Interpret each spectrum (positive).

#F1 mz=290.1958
70.0656:61[C4H8N+] 84.0446:92[C4H6NO+] 84.0809:106[C5H10N+] 86.0238:130[C3H4NO2+] 86.0966:63[C5H12N+] 99.0441:61[C5H7O2+] 109.0651:69[C7H9O+] 123.0442:63[C7H7O2+] 125.0600:62[C7H9O2+] 130.0502:999[C5H8NO3+] 130.0866:151[C6H12NO2+] 132.0295:196[C4H6NO4+] 135.0810:65[C9H11O+] 139.0395:90[C7H7O3+] 176.0557:437[C6H10NO5+] 188.9249:73 209.1177:90[C12H17O3+] 227.1270:65 237.1122:102 239.1282:71 246.0763:66 255.1230:60
Interpretation: A weak lead: CAR 7:0;O, C14H27NO5, [M+H]+. A better scan would help confirm this. It comes off at 1.8 min.

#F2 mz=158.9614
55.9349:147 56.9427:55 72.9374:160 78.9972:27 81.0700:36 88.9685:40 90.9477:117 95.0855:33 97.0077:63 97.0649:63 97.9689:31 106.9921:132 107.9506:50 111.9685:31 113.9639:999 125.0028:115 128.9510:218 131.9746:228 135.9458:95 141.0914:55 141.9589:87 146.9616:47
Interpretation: Likely inorganic or metal-containing ion. It comes off at 1.8 min.

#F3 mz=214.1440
71.0495:28 81.0701:23 93.0700:36 95.0492:55[C6H7O+] 95.0856:47[C7H11+] 99.0441:297[C5H7O2+] 109.1014:25 119.0858:28 123.0807:78[C8H11O+] 125.0601:37 127.0757:66[C7H11O2+] 137.0966:79[C9H13O+] 140.1073:27 141.0550:188[C7H9O3+] 141.0914:44[C8H13O2+] 147.0808:29 153.0912:25 155.1068:130[C9H15O2+] 158.1177:87[C8H16NO2+] 165.0912:278[C10H13O2+] 181.0863:52 183.1020:999[C10H15O3+]
Interpretation: Composition C11H20NO3+; not identified further. A better scan would help confirm this. It comes off at 1.8 min.

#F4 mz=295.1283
55.0547:70[C4H7+] 70.0655:74[C4H8N+] 84.0446:180[C4H6NO+] 87.0441:83[C4H7O2+] 101.0599:113[C5H9O2+] 120.0811:999[C8H10N+] 121.0844:97 130.0503:116[C5H8NO3+] 131.0496:62[C9H7O+] 136.0762:66[C8H10NO+] 146.0927:72 166.0865:580[C9H12NO2+] 167.0898:87 186.0917:89[C12H12NO+] 191.1184:83[C11H15N2O+] 232.0973:61[C13H14NO3+] 255.0316:62 260.1029:199 278.1016:60 278.1141:427 279.1171:75 295.1295:67[C14H19N2O5+ precursor]
Interpretation: [M+H]+ of C14H18N2O5; a weak lead is Glutamylphenylalanine, NC(CCC(=O)NC(Cc1ccccc1)C(=O)O)C(=O)O or something close to it. It comes off at 1.7 min.
Chance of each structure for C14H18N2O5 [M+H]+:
  Glutamylphenylalanine, NC(CCC(=O)NC(Cc1ccccc1)C(=O)O)C(=O)O (0.18)
  something else (0.82)

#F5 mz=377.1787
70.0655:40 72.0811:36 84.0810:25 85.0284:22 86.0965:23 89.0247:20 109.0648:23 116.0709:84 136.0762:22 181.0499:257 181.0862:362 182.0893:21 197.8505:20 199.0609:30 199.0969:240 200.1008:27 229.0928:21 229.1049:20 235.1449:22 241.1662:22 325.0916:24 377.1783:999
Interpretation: Small ions: 136.0762 C8H10NO+, 116.0709 C5H10NO2+, 109.0648 C7H9O+, 86.0965 C5H12N+, 85.0284 C4H5O2+, 84.0810 C5H10N+, 72.0811 C4H10N+, 70.0655 C4H8N+. It comes off at 1.8 min.

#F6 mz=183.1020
71.0494:160[C4H7O+] 72.9373:93 81.0700:143[C6H9+] 93.0699:362[C7H9+] 95.0855:324[C7H11+] 97.0648:383[C6H9O+] 99.0441:999[C5H7O2+] 109.1013:166[C8H13+] 113.9638:844 119.0857:188[C9H11+] 123.0806:535[C8H11O+] 125.0599:924[C7H9O2+] 127.0756:173[C7H11O2+] 131.9745:103 137.0964:542[C9H13O+] 141.0913:122[C8H13O2+] 141.9588:188 147.0806:202[C10H11O+] 155.1067:285[C9H15O2+] 165.0911:641[C10H13O2+] 166.0945:79 183.1019:467[C10H15O3+ precursor]
Interpretation: Likely formula C10H14O3 ([M+H]+, ion C10H15O3+). It comes off at 1.6 min.

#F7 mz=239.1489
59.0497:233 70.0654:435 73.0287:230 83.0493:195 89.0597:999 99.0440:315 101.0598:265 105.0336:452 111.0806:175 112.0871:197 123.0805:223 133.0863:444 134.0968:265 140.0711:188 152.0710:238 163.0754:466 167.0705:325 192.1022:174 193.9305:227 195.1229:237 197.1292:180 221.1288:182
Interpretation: Small ions: 152.0710 C8H10NO2+, 140.0711 C7H10NO2+, 134.0968 C9H12N+, 133.0863 C6H13O3+, 112.0871 C5H10N3+, 89.0597 C4H9O2+, 70.0654 C4H8N+, 59.0497 C3H7O+. It comes off at 1.7 min.

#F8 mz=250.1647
55.0548:445[C4H7+] 59.0497:137[C3H7O+] 83.0494:176[C5H7O+] 84.0810:219[C5H10N+] 85.0649:175[C5H9O+] 86.0967:258[C5H12N+] 101.0599:725[C5H9O2+] 107.0859:149[C8H11+] 109.0651:130[C7H9O+] 123.0808:141[C8H11O+] 123.0923:170 135.0812:128[C9H11O+] 151.0759:119[C9H11O2+] 151.1231:999 152.0710:294[C8H10NO2+] 153.0914:131[C9H13O2+] 155.0703:179[C8H11O3+] 168.1102:164 169.0862:248[C9H13O3+] 176.1075:202 187.0971:189[C9H15O4+] 204.1029:146
Interpretation: Composition C11H24NO5+; not identified further. This ion alone may not settle the call. It comes off at 1.7 min.

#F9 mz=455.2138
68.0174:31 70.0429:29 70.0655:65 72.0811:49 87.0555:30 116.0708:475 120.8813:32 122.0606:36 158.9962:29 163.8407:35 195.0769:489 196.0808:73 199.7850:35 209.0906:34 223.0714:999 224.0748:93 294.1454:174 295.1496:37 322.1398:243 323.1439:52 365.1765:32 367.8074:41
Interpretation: Formula candidates: C20H31N4O8+ 0.19. Small ions: 116.0708 C5H10NO2+, 70.0655 C4H8N+. It comes off at 1.7 min.

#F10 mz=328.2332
70.0655:108 74.0604:103 86.0965:83 89.0598:999[C4H9O2+] 90.0631:65 101.0598:65[C5H9O2+] 116.0707:200 133.0863:787[C6H13O3+] 177.1127:207[C8H17O4+] 187.1447:123 195.1230:91[C8H19O5+] 210.1131:103 233.0126:75 234.0161:137 261.0078:166 262.0119:184 263.0031:86 264.8727:218 283.1754:848[C12H27O7+] 284.1786:74 310.0139:108 311.0065:83
Interpretation: Best ion formula, uncertain: C14H34NO7+. A better scan would help confirm this. It comes off at 1.8 min.
Chance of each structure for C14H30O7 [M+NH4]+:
  CCOCCOCCOCCOCCOCCOCCO (0.18)
  CCC(O)COCCOCCOCCOCCOCCO (0.04)
  something else (0.78)

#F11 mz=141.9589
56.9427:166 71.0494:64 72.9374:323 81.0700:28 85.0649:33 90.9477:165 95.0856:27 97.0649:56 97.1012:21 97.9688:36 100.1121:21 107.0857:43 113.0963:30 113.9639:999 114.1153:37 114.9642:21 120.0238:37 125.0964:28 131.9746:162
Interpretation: Reads as iron adduct ion (FeC3H4NO2+). It comes off at 1.7 min.

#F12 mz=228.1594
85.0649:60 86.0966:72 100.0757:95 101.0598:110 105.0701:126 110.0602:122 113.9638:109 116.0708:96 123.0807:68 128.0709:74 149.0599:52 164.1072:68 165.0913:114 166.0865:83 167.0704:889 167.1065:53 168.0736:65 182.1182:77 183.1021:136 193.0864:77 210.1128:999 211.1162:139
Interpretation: Likely formula C12H18O3 ([M+NH4]+, ion C12H22NO3+). Much of the strong signal is not assigned to this ion. It comes off at 1.6 min.

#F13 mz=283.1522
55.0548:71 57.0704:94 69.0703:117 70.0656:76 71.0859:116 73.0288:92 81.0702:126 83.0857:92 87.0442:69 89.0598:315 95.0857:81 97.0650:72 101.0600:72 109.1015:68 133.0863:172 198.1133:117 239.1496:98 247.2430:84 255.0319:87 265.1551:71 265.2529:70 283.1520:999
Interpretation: Small ions: 133.0863 C6H13O3+, 109.1015 C8H13+, 101.0600 C5H9O2+, 97.0650 C6H9O+, 95.0857 C7H11+, 89.0598 C4H9O2+, 87.0442 C4H7O2+, 83.0857 C6H11+, 81.0702 C6H9+, 73.0288 C3H5O2+, 71.0859 C5H11+, 70.0656 C4H8N+, 69.0703 C5H9+, 57.0704 C4H9+, 55.0548 C4H7+. It comes off at 1.6 min.

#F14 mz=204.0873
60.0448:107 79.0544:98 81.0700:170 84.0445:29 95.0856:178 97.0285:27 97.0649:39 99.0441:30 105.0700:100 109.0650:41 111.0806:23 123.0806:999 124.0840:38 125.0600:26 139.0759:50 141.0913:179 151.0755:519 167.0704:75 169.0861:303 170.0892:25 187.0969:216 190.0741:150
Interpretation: Composition C8H14NO5+; not identified further. A better scan would help confirm this. It comes off at 1.8 min.

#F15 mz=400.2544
55.0548:88[C4H7+] 59.0497:195[C3H7O+] 70.0655:169 71.0861:102[C5H11+] 84.0812:93 85.0287:210[C4H5O2+] 86.0966:135 87.0443:224[C4H7O2+] 89.0599:103[C4H9O2+] 101.0599:273[C5H9O2+] 111.0442:177[C6H7O2+] 113.0599:337[C6H9O2+] 129.0550:151[C6H9O3+] 130.0869:84 133.0870:92[C6H13O3+] 143.0706:999[C7H11O3+] 147.0658:84[C6H11O4+] 155.0707:93[C8H11O3+] 167.0706:229[C9H11O3+] 185.0816:217[C9H13O4+] 201.1134:93[C10H17O4+] 247.0827:91
Interpretation: Best ion formula, uncertain: C17H38NO9+. It comes off at 1.8 min.

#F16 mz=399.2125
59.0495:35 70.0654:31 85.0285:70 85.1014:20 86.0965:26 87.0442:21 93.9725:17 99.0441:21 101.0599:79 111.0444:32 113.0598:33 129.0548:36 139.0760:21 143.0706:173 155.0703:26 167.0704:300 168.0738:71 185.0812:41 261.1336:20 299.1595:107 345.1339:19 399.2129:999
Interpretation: Small ions: 155.0703 C8H11O3+, 143.0706 C7H11O3+, 139.0760 C8H11O2+, 129.0548 C6H9O3+, 113.0598 C6H9O2+, 111.0444 C6H7O2+, 101.0599 C5H9O2+, 99.0441 C5H7O2+, 87.0442 C4H7O2+, 86.0965 C5H12N+, 85.1014 C6H13+, 85.0285 C4H5O2+, 70.0654 C4H8N+, 59.0495 C3H7O+. It comes off at 1.9 min.

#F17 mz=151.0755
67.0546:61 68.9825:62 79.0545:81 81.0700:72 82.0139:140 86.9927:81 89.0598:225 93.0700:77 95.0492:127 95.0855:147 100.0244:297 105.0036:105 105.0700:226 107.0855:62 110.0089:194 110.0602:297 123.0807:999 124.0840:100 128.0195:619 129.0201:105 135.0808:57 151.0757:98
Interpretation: Composition C9H11O2+; not identified further. Much of the strong signal is not assigned to this ion. It comes off at 1.7 min.

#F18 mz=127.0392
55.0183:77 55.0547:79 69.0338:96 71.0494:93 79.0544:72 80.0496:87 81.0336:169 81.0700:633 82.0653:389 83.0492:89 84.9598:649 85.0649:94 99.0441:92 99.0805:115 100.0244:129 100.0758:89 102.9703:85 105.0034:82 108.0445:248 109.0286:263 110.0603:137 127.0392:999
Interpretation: Composition C6H7O3+; not identified further. A better scan would help confirm this. Much of the strong signal is not assigned to this ion. It comes off at 1.7 min.

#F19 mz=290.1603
84.0445:90[C4H6NO+] 84.0809:46[C5H10N+] 86.0238:97[C3H4NO2+] 88.0758:56[C4H10NO+] 89.1074:47 95.0493:45[C6H7O+] 99.0442:51[C5H7O2+] 102.0552:41[C4H8NO2+] 127.0391:41[C6H7O3+] 130.0503:999[C5H8NO3+] 130.0868:103[C6H12NO2+] 131.0536:62 132.0294:186[C4H6NO4+] 146.0815:43[C6H12NO3+] 170.9138:47 176.0556:411[C6H10NO5+] 188.9250:62 227.1280:47[C12H19O4+] 237.1122:62[C13H17O4+] 250.8808:49 268.8913:46 290.1601:48[C13H24NO6+ precursor]
Interpretation: Best ion formula, uncertain: C13H24NO6+. It comes off at 1.7 min.

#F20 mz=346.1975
70.0655:999[C4H8N+] 72.0811:219[C4H10N+] 84.0809:155[C5H10N+] 86.0965:132[C5H12N+] 113.0711:414[C5H9N2O+] 114.0552:913[C5H8NO2+] 116.0708:186[C5H10NO2+] 126.0554:112[C6H8NO2+] 144.0659:206[C6H10NO3+] 159.0766:212[C6H11N2O3+] 169.0609:255[C7H9N2O3+] 171.0766:122[C7H11N2O3+] 171.1493:117[C9H19N2O+] 172.0607:415[C7H10NO4+] 185.0925:358[C8H13N2O3+] 187.0716:373[C7H11N2O4+] 215.0666:830[C8H11N2O5+] 283.1655:218[C14H23N2O4+] 300.1920:97[C14H26N3O4+] 310.1767:331[C15H24N3O4+] 329.1711:582[C15H25N2O6+] 330.1740:100
Interpretation: Likely formula C15H27N3O6 ([M+H]+, ion C15H28N3O6+). It comes off at 1.8 min.

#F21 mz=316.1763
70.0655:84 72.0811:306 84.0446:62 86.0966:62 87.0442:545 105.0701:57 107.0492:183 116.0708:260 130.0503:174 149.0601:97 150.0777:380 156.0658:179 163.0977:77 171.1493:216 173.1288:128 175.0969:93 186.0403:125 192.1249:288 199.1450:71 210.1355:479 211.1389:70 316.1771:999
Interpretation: Small ions: 173.1288 C8H17N2O2+, 171.1493 C9H19N2O+, 163.0977 C8H11N4+, 156.0658 C7H10NO3+, 150.0777 C6H8N5+, 130.0503 C5H8NO3+, 116.0708 C5H10NO2+, 107.0492 C7H7O+, 105.0701 C8H9+, 87.0442 C4H7O2+, 86.0966 C5H12N+, 84.0446 C4H6NO+, 72.0811 C4H10N+, 70.0655 C4H8N+. It comes off at 1.8 min.

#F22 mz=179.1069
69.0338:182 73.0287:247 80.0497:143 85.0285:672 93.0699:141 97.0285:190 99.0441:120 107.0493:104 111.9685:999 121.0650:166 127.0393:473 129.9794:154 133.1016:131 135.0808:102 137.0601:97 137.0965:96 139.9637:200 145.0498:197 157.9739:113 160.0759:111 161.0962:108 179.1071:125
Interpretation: Precursor loses H2O to 161.0962, CH2O2 to 133.1016. Small ions: 137.0965 C9H13O+, 137.0601 C8H9O2+, 135.0808 C9H11O+, 133.1016 C10H13+, 121.0650 C8H9O+, 107.0493 C7H7O+, 99.0441 C5H7O2+, 97.0285 C5H5O2+, 93.0699 C7H9+, 85.0285 C4H5O2+, 73.0287 C3H5O2+, 69.0338 C4H5O+. It comes off at 1.8 min.

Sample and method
Organism: Homo sapiens
Instrument: Q Exactive
Study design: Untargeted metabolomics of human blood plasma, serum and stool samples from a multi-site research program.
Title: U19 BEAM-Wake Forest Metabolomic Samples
